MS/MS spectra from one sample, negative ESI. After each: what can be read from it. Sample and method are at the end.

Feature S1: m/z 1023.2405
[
283.061 (7) "C16H11O5-",
311.056 (8) "C17H11O6-",
323.056 (6) "C18H11O6-",
327.051 (24) "C17H11O7-",
351.050 (8) "C19H11O7-",
357.061 (7) "C18H13O8-",
369.061 (6) "C19H13O8-",
381.061 (6) "C20H13O8-",
383.077 (6) "C20H15O8-",
447.093 (22) "C21H19O11-",
459.092 (7) "C22H19O11-",
471.093 (12) "C23H19O11-",
575.140 (100) "C27H27O14-",
576.142 (6)
]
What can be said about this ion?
Best ion formula, uncertain: C48H47O25-. Confidence 0.78. Collision energy 27.5.

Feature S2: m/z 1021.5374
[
71.014 (16) "C3H3O2-",
73.029 (4) "C3H5O2-",
75.009 (8) "C2H3O3-",
85.029 (11) "C4H5O2-",
87.009 (5) "C3H3O3-",
97.029 (7) "C5H5O2-",
99.009 (9) "C4H3O3-",
101.024 (3) "C4H5O3-",
113.024 (6) "C5H5O3-",
125.024 (21) "C6H5O3-",
131.035 (4) "C5H7O4-",
143.035 (3) "C6H7O4-",
895.507 (4) "C47H75O16- (C6H6O3 lost)",
1021.537 (100) "C53H81O19- (precursor)"
]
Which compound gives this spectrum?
Best ion formula, uncertain: C53H81O19-. Confidence 0.67. Collision energy 27.5.

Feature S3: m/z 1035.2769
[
211.040 (14) "C13H7O3-",
239.035 (53),
254.058 (69) "C15H10O4-•",
269.082 (100) "C16H13O4-",
270.085 (4)
]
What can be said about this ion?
Best ion formula, uncertain: C50H51O24-. Confidence 0.60. Collision energy 27.5.

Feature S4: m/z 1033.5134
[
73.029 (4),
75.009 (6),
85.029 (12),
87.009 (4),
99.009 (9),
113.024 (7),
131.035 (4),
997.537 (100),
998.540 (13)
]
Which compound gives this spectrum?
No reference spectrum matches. Formula: undetermined. Losses from the precursor: HCl to 997.537. Low-mass fragments fit 113.024 C5H5O3-, 99.009 C4H3O3-, 85.029 C4H5O2-, 75.009 C2H3O3-. Collision energy 27.5.

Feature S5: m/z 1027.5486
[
71.014 (18) "C3H3O2-",
73.029 (5) "C3H5O2-",
75.009 (7) "C2H3O3-",
83.014 (2) "C4H3O2-",
85.029 (12) "C4H5O2-",
87.009 (6) "C3H3O3-",
89.024 (4) "C3H5O3-",
95.014 (3) "C5H3O2-",
99.009 (10) "C4H3O3-",
101.024 (7) "C4H5O3-",
113.024 (9) "C5H5O3-",
131.035 (4) "C5H7O4-",
143.035 (4) "C6H7O4-",
1027.547 (100) "C52H83O20- (precursor)"
]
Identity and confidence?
Likely formula C52H84O20 ([M-H]-, ion C52H83O20-). Confidence 0.86. Collision energy 27.5.

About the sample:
Source given for the study: Erythrina variegata
MS platform: Q Exactive
Study: Reference metabolome of Erythrina variegata, several tissues, redundant spectra removed
